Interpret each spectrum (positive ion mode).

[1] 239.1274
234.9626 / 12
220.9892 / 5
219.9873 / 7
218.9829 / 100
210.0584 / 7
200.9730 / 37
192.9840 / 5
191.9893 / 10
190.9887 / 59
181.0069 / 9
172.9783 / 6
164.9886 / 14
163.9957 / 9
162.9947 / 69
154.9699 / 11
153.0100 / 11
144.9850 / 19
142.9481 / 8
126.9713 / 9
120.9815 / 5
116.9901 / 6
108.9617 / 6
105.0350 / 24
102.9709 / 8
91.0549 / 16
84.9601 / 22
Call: Ion formula C13H19O4+; adduct and structure open. This scan alone may not settle the call. Much of the strong signal is not assigned to this ion. Elutes at 13 s.

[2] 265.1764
263.1841 / 13
230.1388 / 55 C11H20NO4+ (H2O + NH3 lost)
229.1559 / 28 C11H21N2O3+ (2 H2O lost)
221.1647 / 40
219.9866 / 14
218.9846 / 49
212.1280 / 100 C11H18NO3+ (2 H2O + NH3 lost)
200.9731 / 13
194.1172 / 34 C11H16NO2+ (H9NO3 lost)
190.9887 / 31
181.1347 / 30 C10H17N2O+ (CH8O4 lost)
172.9779 / 15
168.1024 / 47 C9H14NO2+ (C2H11NO3 lost)
164.1054 / 34
162.9919 / 20
161.0288 / 12
145.1344 / 13 C7H17N2O+
144.0482 / 19
143.0215 / 13
137.1086 / 26 C8H13N2+
136.0609 / 19 C4H10NO4+
128.1067 / 20 C7H14NO+
122.0719 / 58
111.0423 / 13
104.1074 / 18 C5H14NO+
98.0963 / 20 C6H12N+
86.0974 / 78 C5H12N+
84.0809 / 73 C5H10N+
Call: Likely formula C11H24N2O5 ([M+H]+, ion C11H25N2O5+). Elutes at 16 s.
Structure candidates for C11H24N2O5 [M+H]+, most likely first: NCCCCCNC(C=O)C(O)C(O)C(O)CO (in silico): 0.05 | NCCCCCNCC(=O)C(O)C(O)C(O)CO (in silico): 0.04 | NCCCCCNC1C(O)OC(CO)C(O)C1O (in silico): 0.03 | other: 0.88

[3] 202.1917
185.1649 / 11 C10H21N2O+ (NH3 lost)
162.9970 / 5
142.0371 / 6
139.0279 / 5
138.0543 / 5
137.0297 / 21
136.0770 / 10
134.9972 / 7
129.1025 / 13 C6H13N2O+ (C4H11N lost)
128.1063 / 15 C7H14NO+ (C3H10N2 lost)
126.0916 / 6
126.0545 / 9
119.0201 / 42
116.9856 / 14
114.0916 / 100 C6H12NO+ (C4H12N2 lost)
112.1126 / 9 C7H14N+ (C3H10N2O lost)
111.0910 / 7 C6H11N2+ (C4H13NO lost)
108.0443 / 6
102.0924 / 11 C5H12NO+
101.0091 / 10
98.9751 / 18
96.0439 / 6 C5H6NO+
86.0965 / 19 C5H12N+
86.0602 / 10 C4H8NO+
84.0798 / 17 C5H10N+
84.0439 / 6 C4H6NO+
72.0819 / 57 C4H10N+
70.0656 / 9 C4H8N+
Call: Likely formula C10H23N3O ([M+H]+, ion C10H24N3O+). Elutes at 20 s.
Structure candidates for C10H23N3O [M+H]+, most likely first: N-[4-(4-aminobutylamino)butyl]acetamide, CC(=O)NCCCCNCCCCN: 0.39 | other: 0.61

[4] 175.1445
173.1075 / 2
158.1189 / 7 C8H16NO2+ (NH3 lost)
158.0818 / 2
157.1348 / 7 C8H17N2O+ (H2O lost)
156.1018 / 2
142.0874 / 3
140.1063 / 23 C8H14NO+ (H2O + NH3 lost)
137.0703 / 2
137.0302 / 4
131.0202 / 2
130.0980 / 3
128.1068 / 2
125.0705 / 2
119.0203 / 5
116.0719 / 3
102.0923 / 18 C5H12NO+ (C3H7NO lost)
101.1075 / 3
98.0601 / 2
95.0609 / 3
85.0849 / 5
85.0655 / 9 C5H9O+ (C3H10N2O lost)
84.0811 / 100 C5H10N+ (C3H9NO2 lost)
84.0440 / 2
82.0659 / 2
74.0602 / 2
70.0652 / 6 C4H8N+
67.0557 / 4
Call: Likely formula C8H18N2O2 ([M+H]+, ion C8H19N2O2+). Elutes at 21 s.

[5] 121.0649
121.0651 / 10 C8H9O+ precursor
106.0484 / 8
105.0448 / 100
104.0563 / 6
103.0545 / 46 C8H7+ (H2O lost)
102.0456 / 6
96.0486 / 4
95.0487 / 45 C6H7O+ (C2H2 lost)
94.0416 / 19
93.0692 / 4 C7H9+ (CO lost)
92.0577 / 6
91.0545 / 41 C7H7+ (CH2O lost)
80.0505 / 5
78.0410 / 5
77.0387 / 52 C6H5+ (C2H4O lost)
65.0389 / 2
Call: Ion formula C8H9O+; adduct and structure open. Elutes at 24 s.

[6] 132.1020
121.0775 / 6
119.0718 / 6
87.0994 / 10
86.0969 / 100 C5H12N+ (CH2O2 lost)
85.0853 / 5
84.0820 / 19 C5H10N+ (CH4O2 lost)
69.0692 / 11 C5H9+ (CH5NO2 lost)
Call: Likely formula C6H13NO2 ([M+H]+, ion C6H14NO2+). Elutes at 24 s.
Structure candidates for C6H13NO2 [M+H]+, most likely first: Isoleucine, CCC(C)C(N)C(=O)O: 0.18 | Leucine, CC(C)CC(N)C(=O)O: 0.08 | Norleucine, CCCCC(N)C(=O)O: 0.05 | other: 0.69

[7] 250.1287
234.1972 / 8
193.1775 / 11
192.1751 / 76
191.1544 / 7
186.0765 / 8 C8H12NO4+ (C2H8O2 lost)
168.0661 / 8 C8H10NO3+ (C2H10O3 lost)
150.1275 / 11
150.0556 / 4 C8H8NO2+
147.0922 / 8
145.0691 / 5
144.0657 / 100 C6H10NO3+
138.0551 / 70 C7H8NO2+
136.1118 / 14 C9H14N+
127.0585 / 4
127.0396 / 8 C6H7O3+
126.0549 / 84 C6H8NO2+
123.0442 / 6 C7H7O2+
122.0968 / 10 C8H12N+
109.0280 / 10 C6H5O2+
108.0444 / 7 C6H6NO+
98.0600 / 23 C5H8NO+
97.0287 / 13 C5H5O2+
96.0445 / 29 C5H6NO+
94.0647 / 6 C6H8N+
84.0446 / 43 C4H6NO+
81.0340 / 5 C5H5O+
80.0494 / 6 C5H6N+
70.0664 / 8 C4H8N+
Call: [M+H]+ of C10H19NO6; best candidate, uncertain: CCOC1OC(CO)C(O)C(O)C1NC(C)=O. Class: Organooxygen compounds. Elutes at 27 s.
Structure candidates for C10H19NO6 [M+H]+, most likely first: CCOC1OC(CO)C(O)C(O)C1NC(C)=O: 0.58 | COC1OC(CO)C(O)C(OC)C1NC(C)=O: 0.05 | other: 0.37

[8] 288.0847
274.1566 / 10
256.1438 / 6
242.0869 / 3
232.1340 / 10
198.0941 / 3
197.0948 / 4
181.1453 / 28
164.1176 / 35
163.0864 / 4
149.1064 / 5
147.0917 / 19
138.1001 / 4
137.0739 / 4
130.0865 / 4
128.1087 / 3
128.0707 / 6 C6H10NO2+
127.0396 / 4 C6H7O3+
122.0969 / 36 C8H12N+
121.0650 / 4
120.0799 / 5 C8H10N+
112.0867 / 20
111.0439 / 100 C6H7O2+
110.0595 / 4
100.0749 / 5 C5H10NO+
86.0981 / 6 C5H12N+
84.0806 / 12 C5H10N+
83.0494 / 19 C5H7O+
70.0657 / 19 C4H8N+
Call: Likely formula C10H19NO6 ([M+K]+, ion C10H19KNO6+). This ion alone may not settle the call. Elutes at 29 s.

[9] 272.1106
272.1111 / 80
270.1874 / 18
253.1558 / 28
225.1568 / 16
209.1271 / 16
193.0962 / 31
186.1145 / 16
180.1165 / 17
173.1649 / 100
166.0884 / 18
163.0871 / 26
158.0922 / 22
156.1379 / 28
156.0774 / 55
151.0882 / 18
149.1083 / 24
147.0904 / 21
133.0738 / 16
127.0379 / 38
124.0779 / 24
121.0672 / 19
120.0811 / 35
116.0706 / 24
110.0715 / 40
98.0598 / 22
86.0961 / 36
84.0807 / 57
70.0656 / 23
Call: Small ions: 116.0706 C5H10NO2+, 86.0961 C5H12N+, 84.0807 C5H10N+, 70.0656 C4H8N+. Commonly read as 86.0961 (leucine or isoleucine immonium), 84.0807 (lysine or pipecolate immonium), 70.0656 (proline immonium), though other structures fit. Elutes at 31 s.

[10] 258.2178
258.2176 / 45 C13H28N3O2+ precursor
256.1558 / 6
256.1274 / 6
241.1908 / 8 C13H25N2O2+ (NH3 lost)
240.2070 / 5 C13H26N3O+ (H2O lost)
214.1428 / 8
198.1142 / 5
198.0928 / 5
178.1465 / 7
177.1396 / 7 C11H17N2+ (C2H11NO2 lost)
171.1496 / 11 C9H19N2O+ (C4H9NO lost)
168.1388 / 7 C10H18NO+ (C3H10N2O lost)
166.1227 / 5 C10H16NO+ (C3H12N2O lost)
150.1135 / 9
149.1101 / 10
142.1222 / 33 C8H16NO+
135.0925 / 7 C8H11N2+
129.1096 / 10
128.1072 / 96 C7H14NO+
121.0779 / 4 C7H9N2+
114.0919 / 36 C6H12NO+
112.1107 / 6 C7H14N+
110.0692 / 5
101.0793 / 7
100.0758 / 100 C5H10NO+
86.0967 / 10 C5H12N+
84.0811 / 12 C5H10N+
72.0808 / 5 C4H10N+
Call: Likely formula C13H27N3O2 ([M+H]+, ion C13H28N3O2+). Elutes at 32 s.
Structure candidates for C13H27N3O2 [M+H]+, most likely first: CCCC(=O)NCCCCNCCCNC(C)=O (in silico): 0.12 | CCCC(=O)NCCCNCCCCNC(C)=O (in silico): 0.07 | other: 0.81

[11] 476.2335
272.1122 / 4
261.1316 / 6 C12H21O6+
243.1245 / 8 C12H19O5+
230.1389 / 12 C11H20NO4+
223.0721 / 5
203.0914 / 7 C9H15O5+
195.0757 / 4
189.0866 / 4
186.0842 / 6
185.0816 / 41 C9H13O4+
175.1231 / 4
167.0714 / 12 C9H11O3+
166.0863 / 4 C9H12NO2+
161.0807 / 25 C7H13O4+
155.0725 / 9
144.0736 / 12
143.0705 / 100 C7H11O3+
139.0752 / 6 C8H11O2+
127.0379 / 12 C6H7O3+
119.0695 / 7 C5H11O3+
113.0596 / 17 C6H9O2+
111.0453 / 7 C6H7O2+
109.0284 / 6 C6H5O2+
103.0387 / 4 C4H7O3+
101.0596 / 20 C5H9O2+
97.0278 / 18 C5H5O2+
87.0436 / 5 C4H7O2+
85.0283 / 12 C4H5O2+
Call: Likely formula C18H34O13 ([M+NH4]+, ion C18H38NO13+). Elutes at 34 s.

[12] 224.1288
179.1192 / 5
166.0585 / 7
165.1026 / 16
165.0550 / 83 C9H9O3+ (C3H9N lost)
164.0691 / 2
163.1220 / 3
163.0879 / 3
162.0550 / 25 C9H8NO2+ (C3H10O lost)
161.1073 / 4
151.1225 / 3
150.1135 / 3
149.1073 / 7
149.0720 / 2
146.0609 / 3
144.0461 / 4
137.1065 / 5
137.0709 / 4
136.0771 / 2
135.0914 / 4
134.0607 / 5 C8H8NO+ (C4H10O2 lost)
123.0918 / 4
122.0947 / 4
122.0309 / 6
121.0285 / 100 C7H5O2+
120.0804 / 6 C8H10N+
109.0757 / 3
106.0668 / 3
84.0802 / 3
Call: Best ion formula, uncertain: C12H18NO3+. Elutes at 35 s.

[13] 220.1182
218.1234 / 23
218.0838 / 39
175.1222 / 41
175.0869 / 52
165.0546 / 81
163.1234 / 27
163.0911 / 23
162.0923 / 23
162.0547 / 25
161.1068 / 55
159.0935 / 47
158.0985 / 33
149.1083 / 34
148.0990 / 27 C6H14NO3+ from *NC(=O)C(O)C(C)(C)CO
148.0627 / 25
147.0910 / 52
146.0855 / 25
145.0749 / 28
137.1102 / 25
124.0761 / 50 C7H10NO+ (C2H8O4 lost)
122.0959 / 22 C8H12N+ (CH6O5 lost)
121.0285 / 100 C7H5O2+ (C2H13NO3 lost)
120.0795 / 36 C8H10N+
98.0247 / 25 C4H4NO2+
95.0489 / 33 C6H7O+
90.0534 / 24 C3H8NO2+
86.0969 / 36 C5H12N+
84.0819 / 24 C5H10N+
Call: [M+H]+ of C9H17NO5, probably pantothenic acid, CC(C)(CO)C(O)C(=O)NCCC(=O)O. This scan alone may not settle the call. Elutes at 35 s.
Structure candidates for C9H17NO5 [M+H]+, most likely first: pantothenic acid, CC(C)(CO)C(O)C(=O)NCCC(=O)O: 0.74 | 3-[(3,5-dihydroxy-3-methylpentanoyl)amino]propanoic acid, CC(O)(CCO)CC(=O)NCCC(=O)O: 0.03 | other: 0.23

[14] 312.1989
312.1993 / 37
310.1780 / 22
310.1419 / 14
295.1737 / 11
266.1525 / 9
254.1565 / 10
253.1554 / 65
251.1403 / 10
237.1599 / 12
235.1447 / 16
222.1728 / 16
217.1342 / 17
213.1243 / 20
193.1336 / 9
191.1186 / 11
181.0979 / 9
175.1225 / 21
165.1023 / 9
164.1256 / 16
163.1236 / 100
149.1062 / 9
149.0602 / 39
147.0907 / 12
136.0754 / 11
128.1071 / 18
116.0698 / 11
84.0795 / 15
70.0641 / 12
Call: Losses from the precursor: NH3 to 295.1737. Small ions: 116.0698 C5H10NO2+, 84.0795 C5H10N+, 70.0641 C4H8N+. Elutes at 42 s.

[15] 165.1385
165.1388 / 100 C10H17N2+ precursor
163.1226 / 8
163.0877 / 3
159.0895 / 2
151.1155 / 2
150.1154 / 17
149.1062 / 13 C9H13N2+ (CH4 lost)
147.0923 / 3
137.1072 / 19 C8H13N2+ (C2H4 lost)
137.0732 / 3
136.0997 / 3
135.0919 / 16 C8H11N2+ (C2H6 lost)
124.1125 / 3 C8H14N+ (C2H3N lost)
124.0941 / 2
123.0920 / 14 C7H11N2+ (C3H6 lost)
122.0836 / 4
121.0774 / 3 C7H9N2+ (C3H8 lost)
121.0296 / 14
120.0809 / 5 C8H10N+ (C2H7N lost)
118.0653 / 3
111.0914 / 2 C6H11N2+ (C4H6 lost)
109.0767 / 3 C6H9N2+ (C4H8 lost)
105.0432 / 3
103.0546 / 2
95.0481 / 2
94.0647 / 2 C6H8N+ (C4H9N lost)
91.0555 / 2 C7H7+ (C3H10N2 lost)
84.9601 / 2
Call: Likely formula C10H16N2 ([M+H]+, ion C10H17N2+). Elutes at 43 s.

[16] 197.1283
197.1284 / 25 C10H17N2O2+ precursor
195.1494 / 28
195.1132 / 22
182.0438 / 10
179.1180 / 35 C10H15N2O+ (H2O lost)
161.0699 / 8
153.1023 / 25 C8H13N2O+ (C2H4O lost)
151.1227 / 38 C9H15N2+ (CH2O2 lost)
151.0851 / 19 C8H11N2O+ (C2H6O lost)
150.1117 / 12
150.0888 / 10
149.1055 / 15
140.0456 / 100
138.1062 / 12
137.1073 / 95 C8H13N2+ (C2H4O2 lost)
136.1015 / 14
136.0763 / 11 C8H10NO+ (C2H7NO lost)
135.0919 / 15 C8H11N2+ (C2H6O2 lost)
134.0926 / 8
133.0766 / 15 C8H9N2+ (C2H8O2 lost)
125.1080 / 12 C7H13N2+ (C3H4O2 lost)
123.0900 / 22
122.0824 / 22
122.0610 / 9 C7H8NO+ (C3H9NO lost)
121.0733 / 18
109.0754 / 12 C6H9N2+ (C4H8O2 lost)
108.0793 / 14 C7H10N+ (C3H7NO2 lost)
95.0613 / 19 C5H7N2+
Call: Best ion formula, uncertain: C10H17N2O2+. Elutes at 44 s.

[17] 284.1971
284.1979 / 12 C14H26N3O3+ precursor
282.2129 / 10
282.1838 / 13
266.1856 / 33 C14H24N3O2+ (H2O lost)
266.1400 / 14
248.1762 / 10 C14H22N3O+ (2 H2O lost)
237.1957 / 18
237.1591 / 29 C13H21N2O2+ (CH5NO lost)
225.1598 / 14 C12H21N2O2+ (C2H5NO lost)
223.1437 / 20 C12H19N2O2+ (C2H7NO lost)
223.1075 / 28
205.1350 / 11 C12H17N2O+ (C2H9NO2 lost)
203.0823 / 15
179.1177 / 100 C10H15N2O+
177.1033 / 19
163.1232 / 11 C10H15N2+
153.1383 / 16 C9H17N2+
151.0862 / 24 C8H11N2O+
149.1078 / 19 C9H13N2+
142.0974 / 29 C6H12N3O+
125.0712 / 33 C6H9N2O+
124.0871 / 36 C6H10N3+
123.0911 / 13 C7H11N2+
107.0595 / 19 C6H7N2+
105.0697 / 20 C8H9+
95.0607 / 10 C5H7N2+
84.0812 / 17 C5H10N+
81.0446 / 15 C4H5N2+
Call: Best ion formula, uncertain: C14H26N3O3+. Elutes at 46 s.

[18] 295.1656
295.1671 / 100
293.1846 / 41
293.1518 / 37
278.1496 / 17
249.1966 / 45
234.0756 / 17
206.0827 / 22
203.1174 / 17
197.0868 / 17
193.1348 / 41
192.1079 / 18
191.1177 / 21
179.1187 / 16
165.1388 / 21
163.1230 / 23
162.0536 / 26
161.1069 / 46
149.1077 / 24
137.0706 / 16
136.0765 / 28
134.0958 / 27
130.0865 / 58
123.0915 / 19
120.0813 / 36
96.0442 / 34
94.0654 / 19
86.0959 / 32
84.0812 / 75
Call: Formula candidates: C15H23N2O4+ 0.28. Losses from the precursor: C5H8O4 to 163.1230, C6H10O4 to 149.1077. Small ions: 86.0959 C5H12N+, 84.0812 C5H10N+. Commonly read as 86.0959 (leucine or isoleucine immonium), 84.0812 (lysine or pipecolate immonium), though other structures fit. Elutes at 46 s.

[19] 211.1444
211.1445 / 100 C11H19N2O2+ precursor
209.1292 / 50
191.1196 / 14
182.1082 / 17
181.0966 / 24 C9H13N2O2+ (C2H6 lost)
168.0877 / 16
164.1207 / 18
163.1233 / 35 C10H15N2+ (CH4O2 lost)
163.0580 / 25
155.0828 / 13 C7H11N2O2+ (C4H8 lost)
151.1212 / 25
151.0859 / 17 C8H11N2O+ (C3H8O lost)
150.0793 / 13
149.1063 / 86 C9H13N2+ (C2H6O2 lost)
149.0599 / 29
148.1118 / 27 C10H14N+ (CH5NO2 lost)
147.0900 / 22
147.0627 / 17
145.0486 / 14
137.1054 / 30
136.0979 / 13
135.0918 / 33 C8H11N2+ (C3H8O2 lost)
134.0958 / 15 C9H12N+ (C2H7NO2 lost)
123.0917 / 54 C7H11N2+ (C4H8O2 lost)
121.0733 / 16
120.0816 / 12 C8H10N+ (C3H9NO2 lost)
109.0760 / 44 C6H9N2+
105.0332 / 63 C7H5O+
Call: Best ion formula, uncertain: C11H19N2O2+. Elutes at 47 s.

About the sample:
Species: Homo sapiens
Acquired on: impact
Extract: methanol-water (1:1)
Clinical group: healthy
Method: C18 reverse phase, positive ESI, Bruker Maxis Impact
Material: feces
Dataset: SEED Grants - - Fecal
Keywords: GNPS, SEED Grants, Metabolomics, Fecal
Repository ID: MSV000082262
